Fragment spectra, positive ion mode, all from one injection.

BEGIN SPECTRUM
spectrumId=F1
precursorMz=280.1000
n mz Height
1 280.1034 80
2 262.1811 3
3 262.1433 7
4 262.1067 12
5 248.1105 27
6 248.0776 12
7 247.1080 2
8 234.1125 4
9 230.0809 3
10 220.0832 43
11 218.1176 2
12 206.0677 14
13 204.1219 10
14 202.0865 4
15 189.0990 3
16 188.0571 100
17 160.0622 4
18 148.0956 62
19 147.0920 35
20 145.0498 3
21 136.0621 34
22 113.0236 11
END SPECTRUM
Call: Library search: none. Formula: undetermined. By mass alone: 136.0621 C5H6N5+, 113.0236 C5H5O3+. Commonly read as 136.0621 (protonated adenine), though other structures fit. tR 3.2 min.

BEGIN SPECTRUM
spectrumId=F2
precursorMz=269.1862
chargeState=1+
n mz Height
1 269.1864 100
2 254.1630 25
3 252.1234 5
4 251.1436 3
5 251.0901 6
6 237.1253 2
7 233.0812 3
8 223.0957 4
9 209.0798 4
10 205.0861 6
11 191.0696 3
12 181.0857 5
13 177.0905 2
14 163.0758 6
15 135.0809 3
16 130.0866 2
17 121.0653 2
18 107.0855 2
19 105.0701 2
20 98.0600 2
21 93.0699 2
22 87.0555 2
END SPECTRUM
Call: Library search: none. Formula: undetermined. By mass alone: 135.0809 C9H11O+, 130.0866 C6H12NO2+, 121.0653 C8H9O+, 107.0855 C8H11+, 105.0701 C8H9+, 98.0600 C5H8NO+, 93.0699 C7H9+, 87.0555 C3H7N2O+. tR 3.2 min.

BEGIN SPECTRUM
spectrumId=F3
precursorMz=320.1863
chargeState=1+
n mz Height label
1 320.1867 100 C18H26NO4+ precursor
2 303.1358 1
3 302.1794 2
4 302.1430 3
5 285.0968 3
6 276.1059 3
7 267.0870 2
8 258.0958 1
9 257.1016 1
10 256.0820 2
11 239.0915 2
12 193.0863 1 C11H13O3+
13 176.1440 3 C12H18N+
14 174.0918 11 C11H12NO+
15 168.0665 2 C8H10NO3+
16 138.0554 2 C7H8NO2+
17 126.0553 4 C6H8NO2+
18 111.0446 1 C6H7O2+
19 109.0651 1 C7H9O+
20 99.0444 1 C5H7O2+
21 98.0603 1 C5H8NO+
22 84.0446 1 C4H6NO+
END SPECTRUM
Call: Likely formula C18H25NO4 ([M+H]+, ion C18H26NO4+). tR 3.2 min.

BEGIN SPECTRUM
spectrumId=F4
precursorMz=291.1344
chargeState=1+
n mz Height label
1 291.1349 100 C15H19N2O4+ precursor
2 274.1078 7 C15H16NO4+ loss of NH3
3 273.1606 10
4 273.1237 20 C15H17N2O3+ loss of H2O
5 273.0875 23
6 259.1082 39 C14H15N2O3+ loss of CH4O
7 258.0638 5
8 255.0774 14
9 245.1309 9
10 245.0955 6
11 231.1138 41 C13H15N2O2+ loss of C2H4O2
12 203.0826 7 C11H11N2O2+ loss of C4H8O2
13 188.0711 16 C11H10NO2+
14 187.0872 22 C11H11N2O+
15 181.0864 15 C10H13O3+
16 146.0605 7 C9H8NO+
17 121.0649 6 C8H9O+
18 113.0599 15 C6H9O2+
19 111.0807 5 C7H11O+
20 109.0652 4 C7H9O+
21 93.0700 5 C7H9+
22 75.0445 20 C3H7O2+
END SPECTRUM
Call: Likely formula C15H18N2O4 ([M+H]+, ion C15H19N2O4+). tR 3.2 min.

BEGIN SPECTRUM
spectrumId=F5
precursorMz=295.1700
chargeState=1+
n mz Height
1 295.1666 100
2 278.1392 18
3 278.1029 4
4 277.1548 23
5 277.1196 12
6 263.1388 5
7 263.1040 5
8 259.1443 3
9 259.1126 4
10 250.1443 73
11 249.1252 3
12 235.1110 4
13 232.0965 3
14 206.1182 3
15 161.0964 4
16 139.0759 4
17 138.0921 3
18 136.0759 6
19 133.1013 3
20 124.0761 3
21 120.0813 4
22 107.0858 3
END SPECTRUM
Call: Likely calcium adduct ion: CaC14H27N2O2+. tR 3.2 min.

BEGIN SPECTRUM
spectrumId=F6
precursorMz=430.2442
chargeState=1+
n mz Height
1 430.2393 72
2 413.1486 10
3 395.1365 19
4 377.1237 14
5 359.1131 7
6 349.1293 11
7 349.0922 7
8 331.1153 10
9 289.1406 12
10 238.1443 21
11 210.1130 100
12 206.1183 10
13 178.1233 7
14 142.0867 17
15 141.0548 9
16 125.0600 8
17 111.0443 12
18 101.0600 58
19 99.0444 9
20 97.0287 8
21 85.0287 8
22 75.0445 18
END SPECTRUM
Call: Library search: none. Formula candidates: C21H36NO8+ (70% of fragment height). Under C21H36NO8+: peaks explained: 238.1443 C13H20NO3+, 210.1130 C11H16NO3+, 206.1183 C12H16NO2+, 178.1233 C11H16NO+, 141.0548 C7H9O3+, 125.0600 C7H9O2+, 111.0443 C6H7O2+, 101.0600 C5H9O2+, 99.0444 C5H7O2+, 97.0287 C5H5O2+, 85.0287 C4H5O2+, 75.0445 C3H7O2+. tR 3.4 min.

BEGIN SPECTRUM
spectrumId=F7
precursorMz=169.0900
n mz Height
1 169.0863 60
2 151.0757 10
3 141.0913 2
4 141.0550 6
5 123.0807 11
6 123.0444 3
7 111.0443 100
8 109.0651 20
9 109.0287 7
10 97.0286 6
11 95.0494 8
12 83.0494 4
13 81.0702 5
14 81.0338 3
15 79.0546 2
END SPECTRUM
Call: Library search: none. Formula: undetermined. tR 3.3 min.

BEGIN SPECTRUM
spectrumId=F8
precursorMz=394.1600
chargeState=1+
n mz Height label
1 377.1273 4
2 376.1454 6
3 256.1296 34 C11H18N3O4+
4 238.1193 16 C11H16N3O3+
5 199.0966 6
6 197.0926 77 C9H13N2O3+
7 196.1085 36 C9H14N3O2+
8 179.0822 8 C9H11N2O2+
9 178.0982 10 C9H12N3O+
10 167.0820 70 C8H11N2O2+
11 155.0819 100 C7H11N2O2+
12 138.0553 44 C7H8NO2+
13 137.0713 47 C7H9N2O+
14 125.0712 48 C6H9N2O+
15 114.0553 9 C5H8NO2+
16 113.0712 28 C5H9N2O+
17 110.0601 4 C6H8NO+
18 109.0763 9 C6H9N2+
19 96.0446 58 C5H6NO+
20 95.0606 13 C5H7N2+
21 84.0448 5 C4H6NO+
22 83.0607 5 C4H7N2+
END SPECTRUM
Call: Best ion formula, uncertain: C18H24N3O7+. tR 3.3 min.

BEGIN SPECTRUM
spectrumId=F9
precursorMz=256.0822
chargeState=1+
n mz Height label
1 239.0903 5
2 238.1800 5
3 238.1414 3
4 238.1067 7
5 224.0916 7
6 224.0559 11 C10H10NO5+ loss of CH4O
7 222.1138 3
8 213.9869 7
9 210.1128 3
10 197.1017 6
11 196.0960 5
12 196.0611 10 C9H10NO4+ loss of C2H4O2
13 193.0857 4
14 192.1014 3
15 182.1543 3
16 168.1021 4
17 136.0763 3
18 125.0236 24 C6H5O3+
19 110.0605 5 C6H8NO+
20 104.0708 100 C4H10NO2+
21 98.0604 3
22 84.0812 3
END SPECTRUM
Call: Likely formula C11H13NO6 ([M+H]+, ion C11H14NO6+). tR 3.3 min.

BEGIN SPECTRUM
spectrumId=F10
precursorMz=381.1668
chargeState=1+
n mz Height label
1 381.1672 96 C18H25N2O7+ precursor
2 364.1418 32
3 363.1555 48 C18H23N2O6+ loss of H2O
4 363.1153 24
5 349.1411 18 C17H21N2O6+ loss of CH4O
6 346.1300 16 C18H20NO6+ loss of H2O + NH3
7 345.1424 13
8 332.1127 18 C17H18NO6+ loss of CH7NO
9 331.1283 16 C17H19N2O5+ loss of CH6O2
10 321.1454 13 C16H21N2O5+ loss of C2H4O2
11 314.1035 15 C17H16NO5+ loss of CH9NO2
12 313.1186 49 C17H17N2O4+ loss of CH8O3
13 303.1326 14 C13H21NO7+•
14 275.1023 13 C14H15N2O4+
15 272.0915 20 C15H14NO4+
16 257.0936 41
17 256.0975 17 C15H14NO3+
18 254.0818 29 C15H12NO3+
19 239.0826 19
20 226.0875 14
21 215.0825 100 C12H11N2O2+
22 148.0759 16 C9H10NO+
END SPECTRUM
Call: Likely formula C18H24N2O7 ([M+H]+, ion C18H25N2O7+). tR 3.2 min.

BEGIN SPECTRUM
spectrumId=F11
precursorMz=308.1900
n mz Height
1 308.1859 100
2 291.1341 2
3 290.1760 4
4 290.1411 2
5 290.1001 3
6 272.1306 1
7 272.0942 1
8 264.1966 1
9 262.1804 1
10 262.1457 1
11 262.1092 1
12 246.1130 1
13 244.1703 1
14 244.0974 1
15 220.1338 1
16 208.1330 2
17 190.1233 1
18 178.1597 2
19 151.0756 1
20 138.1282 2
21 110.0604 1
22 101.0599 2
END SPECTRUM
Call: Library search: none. Formula: undetermined. By mass alone: 138.1282 C9H16N+, 101.0599 C5H9O2+. tR 3.1 min.

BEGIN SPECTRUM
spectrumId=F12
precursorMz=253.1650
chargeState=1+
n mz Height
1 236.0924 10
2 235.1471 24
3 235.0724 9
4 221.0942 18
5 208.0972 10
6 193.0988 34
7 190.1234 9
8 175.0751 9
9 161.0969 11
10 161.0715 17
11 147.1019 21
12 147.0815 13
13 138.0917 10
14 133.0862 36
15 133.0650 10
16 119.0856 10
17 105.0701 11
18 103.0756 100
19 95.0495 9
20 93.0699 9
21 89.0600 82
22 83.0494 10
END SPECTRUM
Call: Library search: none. Formula candidates: C11H25O6+ (52% of fragment height). By mass alone: 147.1019 C7H15O3+, 138.0917 C8H12NO+, 133.0862 C6H13O3+, 103.0756 C5H11O2+, 89.0600 C4H9O2+. Commonly read as 133.0862 (polyethylene glycol unit), 89.0600 (polyethylene glycol unit), though other structures fit. tR 3.3 min.

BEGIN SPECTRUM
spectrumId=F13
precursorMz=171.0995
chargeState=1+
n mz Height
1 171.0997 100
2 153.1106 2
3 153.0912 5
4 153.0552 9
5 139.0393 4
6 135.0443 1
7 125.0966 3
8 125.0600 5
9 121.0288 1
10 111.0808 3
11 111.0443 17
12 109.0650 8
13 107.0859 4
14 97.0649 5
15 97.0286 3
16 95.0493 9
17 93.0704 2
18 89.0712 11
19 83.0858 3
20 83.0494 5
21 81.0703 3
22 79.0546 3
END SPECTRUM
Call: The ion is C7H16NaO3+. This ion alone may not settle the call. tR 3.1 min.

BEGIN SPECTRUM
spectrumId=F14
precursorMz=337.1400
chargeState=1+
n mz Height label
1 337.1396 100 C16H21N2O6+ precursor
2 320.1512 7
3 320.1136 9 C16H18NO6+ loss of NH3
4 319.1651 21
5 319.1284 40 C16H19N2O5+ loss of H2O
6 305.1499 15
7 305.1137 31 C15H17N2O5+ loss of CH4O
8 301.1149 12
9 291.1329 14
10 287.1023 10 C15H15N2O4+ loss of CH6O2
11 277.1177 14
12 275.1384 7
13 273.1199 7
14 259.1071 12
15 217.0979 7 C12H13N2O2+
16 189.0918 5 C12H13O2+
17 177.1107 6
18 176.1073 6 C11H14NO+
19 161.0967 6 C11H13O+
20 157.1017 7 C12H13+
21 124.0760 6 C7H10NO+
22 121.0651 6 C8H9O+
END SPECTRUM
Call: Best ion formula, uncertain: C16H21N2O6+. tR 3.3 min.

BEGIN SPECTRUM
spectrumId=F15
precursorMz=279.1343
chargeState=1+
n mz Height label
1 279.1343 13 C14H19N2O4+ precursor
2 247.1081 37 C13H15N2O3+ loss of CH4O
3 203.1182 18 C12H15N2O+ loss of C2H4O3
4 188.0945 4
5 175.1235 3
6 147.0919 100 C9H11N2+
7 146.0842 3
END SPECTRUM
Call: Tentatively alpha-ribazole, Cc1cc2ncn(C3OC(CO)C(O)C3O)c2cc1C (C14H18N2O4, [M+H]+). Likely class: Nucleoside and nucleotide analogues. tR 3.3 min.
Possible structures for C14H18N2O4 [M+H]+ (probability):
  alpha-ribazole, Cc1cc2ncn(C3OC(CO)C(O)C3O)c2cc1C: 0.70
  something else: 0.30

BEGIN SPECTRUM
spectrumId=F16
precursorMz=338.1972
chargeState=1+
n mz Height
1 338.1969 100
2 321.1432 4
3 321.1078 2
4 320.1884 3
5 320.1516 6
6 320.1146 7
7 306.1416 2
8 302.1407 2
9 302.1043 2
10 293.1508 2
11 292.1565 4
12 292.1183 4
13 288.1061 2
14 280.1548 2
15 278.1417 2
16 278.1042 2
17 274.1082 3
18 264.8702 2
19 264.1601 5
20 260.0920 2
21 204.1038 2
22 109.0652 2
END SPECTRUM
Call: Best ion formula, uncertain: C18H28NO5+. This ion alone may not settle the call. tR 3.3 min.

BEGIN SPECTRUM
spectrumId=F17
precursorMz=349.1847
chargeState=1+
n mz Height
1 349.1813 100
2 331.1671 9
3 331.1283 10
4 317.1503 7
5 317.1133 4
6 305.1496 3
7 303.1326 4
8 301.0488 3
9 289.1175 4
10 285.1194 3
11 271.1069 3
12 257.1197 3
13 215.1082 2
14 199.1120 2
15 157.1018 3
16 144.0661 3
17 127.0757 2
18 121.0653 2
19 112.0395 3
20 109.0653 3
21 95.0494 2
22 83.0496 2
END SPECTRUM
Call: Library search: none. Formula: undetermined. By mass alone: 157.1018 C12H13+, 144.0661 C6H10NO3+, 127.0757 C7H11O2+, 121.0653 C8H9O+, 112.0395 C5H6NO2+, 109.0653 C7H9O+, 95.0494 C6H7O+, 83.0496 C5H7O+. tR 3.3 min.

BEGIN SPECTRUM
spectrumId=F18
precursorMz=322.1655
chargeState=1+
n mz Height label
1 322.1662 100 C17H24NO5+ precursor
2 305.1508 3
3 304.1926 3
4 304.1554 8 C17H22NO4+ loss of H2O
5 304.1198 12
6 304.0823 3
7 290.1004 8
8 276.1607 3 C16H22NO3+ loss of CH2O2
9 276.1244 6 C15H18NO4+ loss of C2H6O
10 260.1292 3 C15H18NO3+ loss of C2H6O2
11 258.1148 3
12 248.1287 3 C14H18NO3+ loss of C3H6O2
13 244.0971 10 C14H14NO3+ loss of C3H10O2
14 232.1340 3 C14H18NO2+ loss of C3H6O3
15 230.1551 3 C15H20NO+ loss of C2H4O4
16 206.1299 3 C13H18O2+•
17 189.1030 5
18 167.0713 3 C9H11O3+
19 138.1281 10 C9H16N+
20 114.0553 2 C5H8NO2+
21 94.0653 3 C6H8N+
22 83.0495 2 C5H7O+
END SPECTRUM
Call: Likely formula C17H23NO5 ([M+H]+, ion C17H24NO5+). tR 3.3 min.

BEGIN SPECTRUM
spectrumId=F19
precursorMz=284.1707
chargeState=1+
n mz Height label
1 267.1443 17 C11H23O7+ loss of NH3
2 207.1232 2
3 161.0812 5
4 133.0862 16 C6H13O3+
5 117.0548 100 C5H9O3+
6 103.0391 2
7 89.0599 18 C4H9O2+
8 87.0443 3
END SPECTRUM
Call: Tentatively COC(=O)COCCOCCOCCOCCO (C11H22O7, [M+NH4]+). tR 3.3 min.
Possible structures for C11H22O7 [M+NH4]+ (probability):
  COC(=O)COCCOCCOCCOCCO: 0.69
  something else: 0.31

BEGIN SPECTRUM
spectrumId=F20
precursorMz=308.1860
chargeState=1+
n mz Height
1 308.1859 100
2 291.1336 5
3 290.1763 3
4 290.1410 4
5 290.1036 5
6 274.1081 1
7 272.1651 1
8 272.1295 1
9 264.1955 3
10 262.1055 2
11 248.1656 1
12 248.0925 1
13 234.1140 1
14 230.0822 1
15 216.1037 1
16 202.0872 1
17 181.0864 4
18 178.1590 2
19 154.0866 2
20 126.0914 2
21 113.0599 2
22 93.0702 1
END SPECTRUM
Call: Reads as metal adduct ion. tR 3.2 min.

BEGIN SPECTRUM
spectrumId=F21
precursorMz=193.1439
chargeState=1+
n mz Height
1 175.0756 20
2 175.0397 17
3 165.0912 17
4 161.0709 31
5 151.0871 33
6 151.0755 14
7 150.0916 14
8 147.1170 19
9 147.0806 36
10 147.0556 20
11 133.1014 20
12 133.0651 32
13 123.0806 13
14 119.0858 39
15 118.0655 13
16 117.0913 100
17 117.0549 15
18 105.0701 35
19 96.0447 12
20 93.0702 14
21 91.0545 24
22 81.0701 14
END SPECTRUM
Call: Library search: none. Formula: undetermined. By mass alone: 118.0655 C8H8N+, 117.0913 C6H13O2+. tR 3.4 min.

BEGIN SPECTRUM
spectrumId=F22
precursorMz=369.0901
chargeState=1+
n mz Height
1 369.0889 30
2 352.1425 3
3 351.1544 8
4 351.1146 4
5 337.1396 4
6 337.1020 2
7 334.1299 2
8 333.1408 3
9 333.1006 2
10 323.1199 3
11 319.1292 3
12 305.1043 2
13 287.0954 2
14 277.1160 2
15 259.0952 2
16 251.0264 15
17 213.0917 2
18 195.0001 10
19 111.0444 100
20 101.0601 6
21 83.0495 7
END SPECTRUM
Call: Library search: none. Formula candidates: C20H18O5P+ (49% of fragment height). By mass alone: 111.0444 C6H7O2+, 101.0601 C5H9O2+, 83.0495 C5H7O+. tR 3.2 min.

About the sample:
Source given for the study: environmental samples
Acquired on: Q Exactive
Study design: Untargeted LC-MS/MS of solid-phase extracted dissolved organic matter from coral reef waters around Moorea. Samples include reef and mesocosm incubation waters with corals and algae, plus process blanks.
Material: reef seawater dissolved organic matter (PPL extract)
Setting: coral reef, Moorea
Extract: solid-phase extraction (PPL)
Title: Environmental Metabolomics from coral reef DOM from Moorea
